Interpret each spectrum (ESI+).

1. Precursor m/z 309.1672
57.0709	0.116 = C4H9+
69.0709	0.093 = C5H9+
81.0708	0.099 = C6H9+
93.0706	0.074 = C7H9+
95.0863	0.125 = C7H11+
107.0862	0.089 = C8H11+
109.1019	0.101 = C8H13+
119.0862	0.070 = C9H11+
121.1017	0.082
123.0810	0.094
133.1016	0.083
277.1805	0.148
291.1963	0.086
309.1681	1.000 = precursor
Assignment: Likely formula C15H26O5 ([M+Na]+, ion C15H26NaO5+). Another ion of the same compound would help confirm this. Elutes at 10.7 min.

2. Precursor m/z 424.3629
57.0709	0.103 = C4H9+
69.0709	0.091 = C5H9+
71.0866	0.071 = C5H11+
81.0708	0.091 = C6H9+
89.0606	1.000
95.0863	0.091 = C7H11+
107.0863	0.074 = C8H11+
109.1018	0.081 = C8H13+
121.1017	0.079
123.0809	0.074
133.0863	0.654
143.1069	0.083 = C8H15O2+
177.1127	0.112
239.1493	0.737 = C10H23O6+
Assignment: Likely Laureth-5, CCCCCCCCCCCCOCCOCCOCCOCCOCCO or a close isomer (C22H46O6, [M+NH4]+). Likely class: Organooxygen compounds. Elutes at 10.9 min.
Ranked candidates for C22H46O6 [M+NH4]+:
- Laureth-5, CCCCCCCCCCCCOCCOCCOCCOCCOCCO 0.34
- CCCCCCCCCCC(C)OCCOCCOCCOCCOCCO 0.17
- none of these 0.49

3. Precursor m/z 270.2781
57.0707	0.116 = C4H9+
69.0706	0.066 = C5H9+
71.0862	0.065 = C5H11+
81.0705	0.073 = C6H9+
83.0861	0.061 = C6H11+
88.0762	0.122 = C4H10NO+
95.0859	0.092 = C7H11+
97.1015	0.049 = C7H13+
109.1014	0.071 = C8H13+
119.0856	0.043
123.1168	0.043 = C9H15+
158.0492	0.139
214.1114	0.097
270.2795	1.000 = precursor
Assignment: Tentative composition C17H36NO+. A better scan would help confirm this. Elutes at 12.1 min.

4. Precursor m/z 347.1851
69.0709	0.422 = C5H9+
81.0708	0.558 = C6H9+
93.0708	0.425 = C7H9+
95.0864	0.665 = C7H11+
105.0706	0.390 = C8H9+
107.0863	0.613 = C8H11+
109.1019	0.552 = C8H13+
119.0863	0.461 = C9H11+
121.1018	0.551
133.1016	0.439
171.1172	0.393 = C13H15+
287.1652	0.477 = C18H23O3+ (C2H4O2 lost)
315.1599	0.527 = C19H23O4+ (CH4O lost)
347.1857	1.000 = precursor
Assignment: Tentative composition C20H27O5+. The call may need more than this one scan. Elutes at 10.5 min.

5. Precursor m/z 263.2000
81.0707	0.224 = C6H9+
93.0705	0.243 = C7H9+
95.0862	0.230 = C7H11+
107.0860	0.203 = C8H11+
109.1017	0.177 = C8H13+
119.0860	0.130 = C9H11+
121.1016	0.250
133.1013	0.147
135.1170	0.146 = C10H15+
147.1169	0.152 = C11H15+
203.1434	0.143 = C14H19O+ (C3H8O lost)
207.1357	0.306
231.1381	0.236
263.2003	1.000 = precursor
Assignment: The ion is C17H27O2+. Elutes at 12.0 min.

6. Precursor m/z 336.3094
57.0708	0.349 = C4H9+
59.0500	0.123 = C3H7O+
69.0707	0.069 = C5H9+
71.0863	0.324 = C5H11+
85.1018	0.234 = C6H13+
89.0603	1.000
95.0860	0.080 = C7H11+
107.0707	0.095 = C4H11O3+
109.1015	0.071 = C8H13+
117.0549	0.517 = C5H9O3+
133.0859	0.221
151.0965	0.581 = C6H15O4+
179.0916	0.071
319.2854	0.110 = C18H39O4+ (NH3 lost)
Assignment: Likely Triethylene Glycol Monododecyl Ether, CCCCCCCCCCCCOCCOCCOCCO or a close isomer (C18H38O4, [M+NH4]+). Likely class: Organooxygen compounds. Elutes at 12.1 min.
Ranked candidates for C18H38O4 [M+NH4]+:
- Triethylene Glycol Monododecyl Ether, CCCCCCCCCCCCOCCOCCOCCO 0.76
- 2-[2-[2-(10-methylundecoxy)ethoxy]ethoxy]ethanol, CC(C)CCCCCCCCCOCCOCCOCCO 0.03
- none of these 0.21

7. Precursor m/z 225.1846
57.0710	0.473 = C4H9+
69.0709	0.227 = C5H9+
81.0708	0.446 = C6H9+
83.0501	1.000 = C5H7O+
95.0863	0.585 = C7H11+
105.0706	0.215 = C8H9+
109.1019	0.265 = C8H13+
119.0861	0.303 = C9H11+
123.0810	0.242
127.1122	0.371 = C8H15O+ (C6H10O lost)
133.1016	0.257
147.1172	0.235 = C11H15+ (C3H10O2 lost)
161.1329	0.505 = C12H17+ (C2H8O2 lost)
197.1904	0.369 = C13H25O+ (CO lost)
Assignment: Tentative composition C14H25O2+. Elutes at 10.6 min.

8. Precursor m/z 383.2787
57.0710	0.805 = C4H9+
69.0709	0.433 = C5H9+
81.0708	0.563 = C6H9+
89.0607	0.743
93.0708	0.509 = C7H9+
95.0864	0.668 = C7H11+
107.0863	0.380 = C8H11+
109.1019	0.499 = C8H13+
119.0862	0.321 = C9H11+
121.0655	1.000 = C8H9O+
121.1017	0.505
133.0865	0.316
165.0916	0.616 = C10H13O2+
271.1549	0.613 = C14H23O5+
Assignment: [M+H]+ of C22H38O5; a weak lead is Triton X-45(n=4), CC(C)(C)CC(C)(C)c1ccc(OCCOCCOCCOCCO)cc1 or something close to it. Elutes at 11.4 min.
Ranked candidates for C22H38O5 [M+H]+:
- Triton X-45(n=4), CC(C)(C)CC(C)(C)c1ccc(OCCOCCOCCOCCO)cc1 0.15
- none of these 0.85

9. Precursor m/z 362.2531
69.0709	0.467 = C5H9+
81.0708	0.290 = C6H9+
83.0864	0.621 = C6H11+
89.0605	0.261 = C4H9O2+
97.1020	0.344 = C7H13+
111.0811	0.709 = C7H11O+
125.0966	0.631 = C8H13O+
129.0187	0.322 = C5H5O4+
129.0915	0.603 = C7H13O2+
143.0707	0.430 = C7H11O3+
143.1070	0.385 = C8H15O2+
161.0813	0.262 = C7H13O4+
189.1126	1.000 = C9H17O4+
203.1280	0.784 = C10H19O4+
Assignment: Likely formula C18H32O6 ([M+NH4]+, ion C18H36NO6+). Likely class: Fatty Acyls. Elutes at 11.6 min.

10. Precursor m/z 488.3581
57.0710	0.582 = C4H9+
89.0606	1.000
93.0708	0.192 = C7H9+
95.0863	0.208 = C7H11+
109.1019	0.204 = C8H13+
121.0654	0.563 = C8H9O+
133.0864	0.615
165.0916	0.486 = C10H13O2+
177.1127	0.198
233.1907	0.254 = C16H25O+
277.2172	0.347
359.2072	0.591 = C18H31O7+
471.3337	0.352 = C26H47O7+ (NH3 lost)
488.3650	0.185 = precursor
Assignment: [M+NH4]+ of C26H46O7; a weak lead is CC(C)(C)CC(C)(C)c1ccc(OCCOCCOCCOCCOCCOCCO)cc1 or something close to it. Elutes at 11.6 min.
Ranked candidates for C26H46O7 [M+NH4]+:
- CC(C)(C)CC(C)(C)c1ccc(OCCOCCOCCOCCOCCOCCO)cc1 0.41
- none of these 0.59

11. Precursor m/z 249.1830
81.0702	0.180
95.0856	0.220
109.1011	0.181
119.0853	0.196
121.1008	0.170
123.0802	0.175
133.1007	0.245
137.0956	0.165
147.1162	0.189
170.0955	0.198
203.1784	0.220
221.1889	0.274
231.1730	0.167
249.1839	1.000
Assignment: Losses from the precursor: H2O to 231.1730, CO to 221.1889, CH2O2 to 203.1784. Fragments with one fitting formula: 109.1011 C8H13+, 95.0856 C7H11+, 81.0702 C6H9+. No confident formula. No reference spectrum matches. Elutes at 12.1 min.

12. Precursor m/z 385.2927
69.0709	0.043 = C5H9+
81.0708	0.061 = C6H9+
83.0865	0.044 = C6H11+
93.0707	0.039 = C7H9+
95.0864	0.104 = C7H11+
107.0863	0.060 = C8H11+
109.1020	0.095 = C8H13+
119.0861	0.035 = C9H11+
121.1018	0.049
123.1175	0.054 = C9H15+
133.1016	0.047
135.1172	0.043 = C10H15+
317.2480	0.034
385.2934	1.000 = precursor
Assignment: Likely 3,6,9,12-Tetraoxatetracosan-1-ol, CCCCCCCCCCCCOCCOCCOCCOCCO or a close isomer (C20H42O5, [M+Na]+). Another ion of the same compound would help confirm this. Elutes at 11.8 min.

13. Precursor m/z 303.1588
67.0552	0.127 = C5H7+
81.0708	0.264 = C6H9+
95.0863	0.288 = C7H11+
109.1018	0.162 = C8H13+
111.0811	0.229 = C7H11O+
135.1172	0.198 = C10H15+
149.1328	0.138 = C11H17+
159.1172	0.429 = C12H15+
177.1278	0.888 = C12H17O+
189.1641	0.418 = C14H21+
205.1227	0.143 = C13H17O2+ (C5H6O2 lost)
209.1540	1.000
223.1331	0.220 = C13H19O3+ (C5H4O lost)
255.1595	0.277
Assignment: The ion is C18H23O4+. Elutes at 10.3 min.

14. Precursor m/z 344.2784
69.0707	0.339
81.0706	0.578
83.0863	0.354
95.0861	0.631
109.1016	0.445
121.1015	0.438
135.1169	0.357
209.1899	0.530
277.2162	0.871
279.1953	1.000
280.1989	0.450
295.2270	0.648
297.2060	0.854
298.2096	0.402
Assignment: Fragments with one fitting formula: 135.1169 C10H15+, 109.1016 C8H13+, 95.0861 C7H11+, 83.0863 C6H11+, 81.0706 C6H9+, 69.0707 C5H9+. No confident formula. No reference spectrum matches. Elutes at 12.1 min.

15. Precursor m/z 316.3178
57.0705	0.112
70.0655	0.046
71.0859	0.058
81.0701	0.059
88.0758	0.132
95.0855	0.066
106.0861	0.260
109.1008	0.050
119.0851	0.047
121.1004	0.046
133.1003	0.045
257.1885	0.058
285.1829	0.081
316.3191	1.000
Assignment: Fragments with one fitting formula: 106.0861 C4H12NO2+, 95.0855 C7H11+, 88.0758 C4H10NO+, 81.0701 C6H9+, 71.0859 C5H11+, 70.0655 C4H8N+, 57.0705 C4H9+. Often a marker: 70.0655 (proline immonium); isomers are possible. No confident formula. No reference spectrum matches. Elutes at 12.2 min.

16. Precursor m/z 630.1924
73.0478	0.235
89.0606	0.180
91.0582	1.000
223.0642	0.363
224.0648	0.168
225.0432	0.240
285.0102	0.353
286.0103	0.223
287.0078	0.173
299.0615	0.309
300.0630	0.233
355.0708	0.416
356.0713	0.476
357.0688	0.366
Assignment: Fragments with one fitting formula: 89.0606 C4H9O2+. Often a marker: 89.0606 (polyethylene glycol unit); isomers are possible. No confident formula. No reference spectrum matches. Elutes at 11.9 min.

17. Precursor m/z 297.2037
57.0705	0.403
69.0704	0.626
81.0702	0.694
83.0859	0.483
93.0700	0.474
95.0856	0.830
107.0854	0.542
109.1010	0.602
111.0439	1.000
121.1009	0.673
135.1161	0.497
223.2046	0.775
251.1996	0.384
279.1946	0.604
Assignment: Losses from the precursor: H2O to 279.1946, CH2O2 to 251.1996, C2H2O3 to 223.2046. Fragments with one fitting formula: 95.0856 C7H11+, 93.0700 C7H9+, 83.0859 C6H11+, 81.0702 C6H9+, 69.0704 C5H9+, 57.0705 C4H9+. Tentative formulas, best first: C15H30NaO4+ 0.16. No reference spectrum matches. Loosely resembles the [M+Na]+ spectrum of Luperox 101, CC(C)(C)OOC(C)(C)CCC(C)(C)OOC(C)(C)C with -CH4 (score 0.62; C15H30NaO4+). Elutes at 12.3 min.

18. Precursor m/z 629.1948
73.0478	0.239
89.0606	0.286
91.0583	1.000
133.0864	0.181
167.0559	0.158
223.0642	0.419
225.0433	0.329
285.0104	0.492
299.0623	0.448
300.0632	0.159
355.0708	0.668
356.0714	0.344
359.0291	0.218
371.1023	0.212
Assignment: Fragments with one fitting formula: 89.0606 C4H9O2+. Often a marker: 89.0606 (polyethylene glycol unit); isomers are possible. No confident formula. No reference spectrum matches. Elutes at 11.9 min.

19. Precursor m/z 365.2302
57.0710	0.289 = C4H9+
69.0709	0.114 = C5H9+
71.0866	0.238 = C5H11+
81.0708	0.138 = C6H9+
83.0865	0.098 = C6H11+
85.1022	0.139 = C6H13+
89.0606	0.776
90.0639	0.184
95.0863	0.128 = C7H11+
109.1019	0.126 = C8H13+
121.1018	0.105
133.0864	0.199
151.0971	0.134 = C6H15O4+
365.2313	1.000 = precursor
Assignment: Likely formula C19H34O5 ([M+Na]+, ion C19H34NaO5+). Another ion of the same compound would help confirm this. Elutes at 11.9 min.

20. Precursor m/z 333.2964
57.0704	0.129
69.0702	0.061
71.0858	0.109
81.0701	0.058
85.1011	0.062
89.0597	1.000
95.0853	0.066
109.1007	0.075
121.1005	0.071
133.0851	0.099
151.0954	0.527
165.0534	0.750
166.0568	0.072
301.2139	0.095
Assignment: Fragments with one fitting formula: 95.0853 C7H11+, 89.0597 C4H9O2+, 85.1011 C6H13+, 81.0701 C6H9+, 71.0858 C5H11+, 69.0702 C5H9+, 57.0704 C4H9+. Often a marker: 89.0597 (polyethylene glycol unit); isomers are possible. No confident formula. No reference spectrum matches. Elutes at 12.3 min.

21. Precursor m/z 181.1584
55.0553	0.211 = C4H7+
69.0709	0.354 = C5H9+
81.0709	0.286 = C6H9+
83.0501	0.616 = C5H7O+ (C7H14 lost)
83.0865	0.258 = C6H11+ (C6H10O lost)
93.0707	0.335 = C7H9+ (C5H12O lost)
95.0864	0.309 = C7H11+ (C5H10O lost)
97.0656	0.332 = C6H9O+ (C6H12 lost)
107.0863	0.502 = C8H11+ (C4H10O lost)
116.9726	1.000
121.1018	0.549
139.9883	0.436
163.1486	0.225 = C12H19+ (H2O lost)
181.1590	0.586 = precursor
Assignment: The ion is C12H21O+. Elutes at 11.2 min.

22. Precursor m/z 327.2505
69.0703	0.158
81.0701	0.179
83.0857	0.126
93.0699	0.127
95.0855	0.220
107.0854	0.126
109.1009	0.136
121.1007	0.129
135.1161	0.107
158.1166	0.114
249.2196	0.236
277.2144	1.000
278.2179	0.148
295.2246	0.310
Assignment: Fragments with one fitting formula: 107.0854 C8H11+, 95.0855 C7H11+, 93.0699 C7H9+, 83.0857 C6H11+, 81.0701 C6H9+, 69.0703 C5H9+. No confident formula. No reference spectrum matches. Elutes at 12.2 min.

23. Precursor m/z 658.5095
57.0710	0.025
81.0709	0.023
87.0450	0.081 = C4H7O2+
89.0606	1.000 = C4H9O2+
95.0862	0.024
107.0711	0.026
109.1022	0.023
119.0864	0.021
131.0710	0.033
133.0864	0.670
177.1127	0.201 = C8H17O4+
221.1384	0.035
283.1758	0.025
459.2815	0.163 = C20H43O11+
Assignment: Likely formula C33H68O11 ([M+NH4]+, ion C33H72NO11+). Likely class: Organooxygen compounds. Elutes at 11.2 min.
Ranked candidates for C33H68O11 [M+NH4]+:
- C13-Alcohol-10-ethoxylate, CCCCCCCCCCCCCOCCOCCOCCOCCOCCOCCOCCOCCOCCOCCO 0.23
- CCCCCCCCCCCC(C)OCCOCCOCCOCCOCCOCCOCCOCCOCCOCCO 0.20
- CC(C)CCCCCCCCCCOCCOCCOCCOCCOCCOCCOCCOCCOCCOCCO 0.05
- none of these 0.52

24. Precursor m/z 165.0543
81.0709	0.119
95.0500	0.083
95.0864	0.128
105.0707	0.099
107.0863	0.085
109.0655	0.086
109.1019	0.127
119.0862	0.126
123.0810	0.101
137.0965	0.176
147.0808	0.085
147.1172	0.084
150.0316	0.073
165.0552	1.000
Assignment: The ion is C9H9O3+. Elutes at 10.5 min.

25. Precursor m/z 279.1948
57.0709	0.290 = C4H9+
67.0551	0.112 = C5H7+
81.0707	0.188 = C6H9+
93.0705	0.092 = C7H9+
95.0862	0.222 = C7H11+
107.0861	0.092 = C8H11+
109.1018	0.141 = C8H13+
121.1016	0.112
145.1013	0.115
149.0236	1.000
159.1171	0.097 = C12H15+
209.1902	0.092 = C14H25O+ (C3H2O2 lost)
247.1696	0.356 = C16H23O2+ (CH4O lost)
279.1958	0.415 = precursor
Assignment: Tentative composition C17H27O3+. A better scan would help confirm this. Elutes at 12.0 min.

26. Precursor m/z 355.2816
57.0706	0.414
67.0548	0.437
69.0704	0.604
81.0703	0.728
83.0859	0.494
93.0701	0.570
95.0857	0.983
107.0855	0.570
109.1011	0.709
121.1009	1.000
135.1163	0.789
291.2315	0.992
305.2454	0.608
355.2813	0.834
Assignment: Fragments with one fitting formula: 109.1011 C8H13+, 107.0855 C8H11+, 95.0857 C7H11+, 93.0701 C7H9+, 83.0859 C6H11+, 81.0703 C6H9+, 69.0704 C5H9+, 67.0548 C5H7+, 57.0706 C4H9+. No confident formula. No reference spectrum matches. Elutes at 12.2 min.

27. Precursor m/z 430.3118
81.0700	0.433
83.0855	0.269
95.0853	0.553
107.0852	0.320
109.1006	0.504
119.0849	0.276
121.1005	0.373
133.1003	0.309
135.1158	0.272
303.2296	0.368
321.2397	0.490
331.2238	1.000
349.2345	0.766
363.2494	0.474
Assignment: Fragments with one fitting formula: 95.0853 C7H11+, 83.0855 C6H11+, 81.0700 C6H9+. No confident formula. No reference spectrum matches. Elutes at 12.2 min.

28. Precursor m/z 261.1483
57.0710	0.319 = C4H9+
81.0709	0.434 = C6H9+
83.0865	0.279 = C6H11+
95.0864	0.349 = C7H11+
107.0863	0.321 = C8H11+
164.1521	0.767
173.1332	0.329 = C13H17+ (C3H4O3 lost)
174.1366	0.349
182.1626	0.398
187.1123	0.295 = C13H15O+ (C3H6O2 lost)
201.0912	0.320 = C13H13O2+ (C3H8O lost)
201.1280	0.486 = C14H17O+ (C2H4O2 lost)
243.1385	0.304 = C16H19O2+ (H2O lost)
261.1486	1.000 = precursor
Assignment: The ion is C16H21O3+. Elutes at 10.4 min.

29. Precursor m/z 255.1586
69.0709	0.094 = C5H9+
81.0708	0.142 = C6H9+
83.0501	0.087 = C5H7O+
95.0863	0.152 = C7H11+
107.0862	0.108 = C8H11+
111.0447	0.243 = C6H7O2+
121.1017	0.110
149.1329	0.084 = C11H17+
167.1434	0.263 = C11H19O+ (C3H4O3 lost)
195.1384	0.123 = C12H19O2+ (C2H4O2 lost)
198.0813	1.000
199.0842	0.157
223.1333	0.102 = C13H19O3+ (CH4O lost)
241.1438	0.169 = C13H21O4+ (CH2 lost)
Assignment: Likely formula C14H22O4 ([M+H]+, ion C14H23O4+). Elutes at 10.8 min.

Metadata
Listed for the study as a whole: Synechococcus, environmental samples
MS platform: Q Exactive
Method: Pos mode, MS2
Material: marine DOM
Study: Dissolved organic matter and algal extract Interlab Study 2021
